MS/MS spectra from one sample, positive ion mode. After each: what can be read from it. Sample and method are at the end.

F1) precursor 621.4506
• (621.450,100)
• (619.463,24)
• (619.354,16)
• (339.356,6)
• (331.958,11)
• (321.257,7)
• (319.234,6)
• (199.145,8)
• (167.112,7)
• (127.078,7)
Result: Best ion formula, uncertain: C38H62NaO5+. This ion alone may not settle the call. Observed at 9.2 min.

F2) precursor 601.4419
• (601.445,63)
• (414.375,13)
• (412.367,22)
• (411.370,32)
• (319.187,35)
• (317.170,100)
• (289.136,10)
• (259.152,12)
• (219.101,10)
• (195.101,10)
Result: Best ion formula, uncertain: C37H61O6+. This scan alone may not settle the call. Observed at 9.3 min.

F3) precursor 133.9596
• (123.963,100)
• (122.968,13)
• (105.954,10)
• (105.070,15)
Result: Likely inorganic or metal-containing ion. This scan alone may not settle the call. Estimated probability 0.53. Observed at 8.7 min.

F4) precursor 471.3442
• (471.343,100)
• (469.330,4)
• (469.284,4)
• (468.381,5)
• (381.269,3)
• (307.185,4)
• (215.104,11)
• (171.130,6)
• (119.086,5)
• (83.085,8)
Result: Best ion formula, uncertain: C28H48NaO4+. This ion alone may not settle the call. Observed at 8.8 min.

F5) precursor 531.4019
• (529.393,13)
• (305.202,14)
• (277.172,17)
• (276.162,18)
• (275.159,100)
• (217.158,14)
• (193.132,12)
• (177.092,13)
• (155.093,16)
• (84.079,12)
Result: Best ion formula, uncertain: C33H55O5+. This scan alone may not settle the call. Much of the strong signal is not assigned to this ion. Observed at 8.8 min.

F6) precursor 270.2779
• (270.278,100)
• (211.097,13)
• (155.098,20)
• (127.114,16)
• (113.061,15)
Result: Best ion formula, uncertain: C17H36NO+. This scan alone may not settle the call. Observed at 9.2 min.

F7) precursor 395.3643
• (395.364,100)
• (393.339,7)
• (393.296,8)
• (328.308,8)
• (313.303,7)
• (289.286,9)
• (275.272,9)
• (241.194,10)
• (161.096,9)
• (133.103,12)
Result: Best ion formula, uncertain: C29H47+. This scan alone may not settle the call. Observed at 9.5 min.

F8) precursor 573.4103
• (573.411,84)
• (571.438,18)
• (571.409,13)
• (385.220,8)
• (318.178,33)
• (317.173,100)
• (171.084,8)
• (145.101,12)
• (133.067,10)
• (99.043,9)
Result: Best ion formula, uncertain: C33H58NaO6+. This scan alone may not settle the call. Estimated probability 0.74. Observed at 8.7 min.
Peak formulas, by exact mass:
  99.043 = C5H7O2+
  145.101 = C11H13+
  317.173 = C17H26NaO4+
  573.411 = precursor

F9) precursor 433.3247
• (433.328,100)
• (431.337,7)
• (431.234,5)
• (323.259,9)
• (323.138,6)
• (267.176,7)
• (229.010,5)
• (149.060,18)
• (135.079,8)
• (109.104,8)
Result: Best ion formula, uncertain: C25H46NaO4+. This ion alone may not settle the call. Observed at 8.7 min.

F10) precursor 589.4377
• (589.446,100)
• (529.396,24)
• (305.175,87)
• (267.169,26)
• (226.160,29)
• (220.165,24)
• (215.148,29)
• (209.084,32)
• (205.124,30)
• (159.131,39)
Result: No annotation. Observed at 9.4 min.

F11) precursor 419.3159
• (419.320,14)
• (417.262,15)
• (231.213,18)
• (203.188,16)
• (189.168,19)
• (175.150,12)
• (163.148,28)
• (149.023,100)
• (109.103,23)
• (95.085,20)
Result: Best ion formula, uncertain: C26H43O4+. Likely class: Benzene and substituted derivatives. Estimated probability 0.67. Observed at 8.8 min.
Peak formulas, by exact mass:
  95.085 = C7H11+
  149.023 = C8H5O3+
  163.148 = C12H19+

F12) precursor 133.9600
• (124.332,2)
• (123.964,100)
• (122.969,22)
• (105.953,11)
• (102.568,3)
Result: Likely inorganic or metal-containing ion. This scan alone may not settle the call. Estimated probability 0.53. Observed at 8.7 min.

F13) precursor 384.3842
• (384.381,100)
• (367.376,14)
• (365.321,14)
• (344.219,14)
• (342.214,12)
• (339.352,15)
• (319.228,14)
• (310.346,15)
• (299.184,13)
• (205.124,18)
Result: Best ion formula, uncertain: C24H50NO2+. Observed at 9.0 min.

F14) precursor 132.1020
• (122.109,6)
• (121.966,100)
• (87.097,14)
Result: The ion is C6H14NO2+. Much of the strong signal is not assigned to this ion. Observed at 9.6 min.

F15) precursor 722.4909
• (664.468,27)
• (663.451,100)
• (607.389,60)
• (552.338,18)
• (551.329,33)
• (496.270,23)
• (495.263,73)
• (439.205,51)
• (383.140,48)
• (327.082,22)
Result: No confident match or formula. Observed at 9.2 min.

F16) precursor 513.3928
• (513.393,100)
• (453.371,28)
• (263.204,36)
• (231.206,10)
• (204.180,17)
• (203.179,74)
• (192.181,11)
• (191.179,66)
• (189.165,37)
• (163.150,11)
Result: The ion is C33H53O4+. This scan alone may not settle the call. Estimated probability 0.97. Observed at 9.0 min.
Peak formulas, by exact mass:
  189.165 = C14H21+
  191.179 = C14H23+
  203.179 = C15H23+
  453.371 = C31H49O2+ loss of C2H4O2
  513.393 = precursor

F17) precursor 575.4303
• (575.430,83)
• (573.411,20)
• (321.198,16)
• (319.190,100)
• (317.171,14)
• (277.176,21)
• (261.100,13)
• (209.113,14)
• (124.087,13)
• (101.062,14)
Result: Best ion formula, uncertain: C35H59O6+. This scan alone may not settle the call. Observed at 8.9 min.

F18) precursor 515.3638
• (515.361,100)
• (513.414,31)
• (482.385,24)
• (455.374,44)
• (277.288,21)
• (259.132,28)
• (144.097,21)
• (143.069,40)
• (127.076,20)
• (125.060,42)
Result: By mass alone: 127.076 C7H11O2+, 125.060 C7H9O2+. Observed at 8.7 min.

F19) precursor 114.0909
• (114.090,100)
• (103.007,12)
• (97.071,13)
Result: Best ion formula, uncertain: C6H12NO+. This scan alone may not settle the call. Observed at 9.5 min.

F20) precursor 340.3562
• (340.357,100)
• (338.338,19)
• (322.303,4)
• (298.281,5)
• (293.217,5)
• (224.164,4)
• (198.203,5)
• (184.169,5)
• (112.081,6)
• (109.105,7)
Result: Best ion formula, uncertain: C22H46NO+. This scan alone may not settle the call. Observed at 9.0 min.

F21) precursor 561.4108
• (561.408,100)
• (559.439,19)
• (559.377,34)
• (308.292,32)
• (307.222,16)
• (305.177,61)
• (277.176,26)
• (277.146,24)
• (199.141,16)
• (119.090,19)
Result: Unassigned. Observed at 8.9 min.

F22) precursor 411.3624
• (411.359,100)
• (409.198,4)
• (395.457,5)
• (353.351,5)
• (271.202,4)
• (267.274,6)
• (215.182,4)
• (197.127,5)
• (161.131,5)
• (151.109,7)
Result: Best ion formula, uncertain: C29H47O+. This scan alone may not settle the call. Observed at 9.4 min.

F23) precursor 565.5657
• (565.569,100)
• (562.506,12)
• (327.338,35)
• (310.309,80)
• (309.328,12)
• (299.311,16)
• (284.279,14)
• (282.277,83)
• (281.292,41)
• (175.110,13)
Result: Best ion formula, uncertain: C36H73N2O2+. Estimated probability 0.66. Observed at 9.7 min.
Possible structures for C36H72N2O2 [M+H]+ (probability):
  N-[2-(hexadecanoylamino)ethyl]octadecanamide, CCCCCCCCCCCCCCCCCC(=O)NCCNC(=O)CCCCCCCCCCCCCCC (37%)
  N-[4-(hexadecanoylamino)butyl]hexadecanamide, CCCCCCCCCCCCCCCC(=O)NCCCCNC(=O)CCCCCCCCCCCCCCC (10%)
  none of these (53%)
Peak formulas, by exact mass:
  282.277 = C18H36NO+
  309.328 = C20H41N2+
  310.309 = C20H40NO+
  327.338 = C20H43N2O+
  565.569 = precursor

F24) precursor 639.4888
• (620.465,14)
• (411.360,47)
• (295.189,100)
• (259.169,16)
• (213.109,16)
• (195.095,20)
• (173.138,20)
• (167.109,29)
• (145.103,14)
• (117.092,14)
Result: By mass alone: 173.138 C7H17N4O+. Observed at 9.2 min.

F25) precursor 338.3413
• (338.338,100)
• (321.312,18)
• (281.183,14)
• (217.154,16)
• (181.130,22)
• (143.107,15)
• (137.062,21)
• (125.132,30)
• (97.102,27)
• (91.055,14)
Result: Likely formula C22H43NO ([M+H]+, ion C22H44NO+). Observed at 9.0 min.

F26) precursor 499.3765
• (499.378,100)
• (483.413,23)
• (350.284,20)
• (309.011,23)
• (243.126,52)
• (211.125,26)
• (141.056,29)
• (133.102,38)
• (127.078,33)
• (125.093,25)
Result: Best ion formula, uncertain: C30H52NaO4+. This ion alone may not settle the call. Observed at 8.9 min.

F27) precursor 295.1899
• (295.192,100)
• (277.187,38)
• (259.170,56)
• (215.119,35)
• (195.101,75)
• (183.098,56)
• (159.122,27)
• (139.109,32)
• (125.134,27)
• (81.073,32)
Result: Best ion formula, uncertain: C17H27O4+. Much of the strong signal is not assigned to this ion. Observed at 8.8 min.

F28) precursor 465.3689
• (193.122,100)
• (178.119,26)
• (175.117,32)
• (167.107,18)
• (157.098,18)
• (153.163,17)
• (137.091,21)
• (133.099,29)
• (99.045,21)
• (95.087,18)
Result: Best ion formula, uncertain: C30H50NaO2+. This ion alone may not settle the call. Estimated probability 0.89. Observed at 8.8 min.
Peak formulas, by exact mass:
  99.045 = C5H7O2+
  153.163 = C11H21+
  167.107 = C10H15O2+
  193.122 = C12H17O2+

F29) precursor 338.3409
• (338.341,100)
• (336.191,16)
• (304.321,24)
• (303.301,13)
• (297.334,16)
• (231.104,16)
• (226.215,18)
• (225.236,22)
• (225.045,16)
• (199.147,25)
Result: The ion is C22H44NO+. This scan alone may not settle the call. Observed at 9.7 min.

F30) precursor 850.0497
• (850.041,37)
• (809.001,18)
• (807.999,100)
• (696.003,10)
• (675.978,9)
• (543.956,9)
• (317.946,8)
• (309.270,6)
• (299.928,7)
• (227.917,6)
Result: Neutral losses: C3H6 to 807.999. Observed at 9.2 min.

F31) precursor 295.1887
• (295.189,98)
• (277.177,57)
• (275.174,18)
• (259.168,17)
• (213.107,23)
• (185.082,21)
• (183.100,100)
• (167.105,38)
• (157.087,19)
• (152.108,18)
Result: Best ion formula, uncertain: C17H27O4+. This scan alone may not settle the call. Observed at 9.3 min.

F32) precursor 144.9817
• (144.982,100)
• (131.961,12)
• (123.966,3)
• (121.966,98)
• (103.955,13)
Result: Best ion formula, uncertain: C5H2N2NaS+. This scan alone may not settle the call. Much of the strong signal is not assigned to this ion. Observed at 9.4 min.

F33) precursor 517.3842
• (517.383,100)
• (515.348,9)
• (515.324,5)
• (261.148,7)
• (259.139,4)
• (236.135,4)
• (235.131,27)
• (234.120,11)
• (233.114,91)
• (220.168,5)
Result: Likely formula C30H54O5 ([M+Na]+, ion C30H54NaO5+). Estimated probability 0.82. Observed at 8.9 min.
Peak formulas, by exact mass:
  233.114 = C12H18NaO3+
  261.148 = C16H21O3+
  517.383 = precursor

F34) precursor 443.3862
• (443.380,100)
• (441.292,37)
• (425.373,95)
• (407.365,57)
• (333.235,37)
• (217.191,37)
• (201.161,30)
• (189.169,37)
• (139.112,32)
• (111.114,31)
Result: Neutral losses: 2 H2O to 407.365. Candidate ion formulas, none certain: C25H51N2O4+ 0.26. Observed at 8.8 min.

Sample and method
Mass spectrometer: maXis
Study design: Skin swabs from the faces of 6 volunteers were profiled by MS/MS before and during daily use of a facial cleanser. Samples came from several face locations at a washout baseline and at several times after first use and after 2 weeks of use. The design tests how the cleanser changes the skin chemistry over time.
Run details: run type: blank
Data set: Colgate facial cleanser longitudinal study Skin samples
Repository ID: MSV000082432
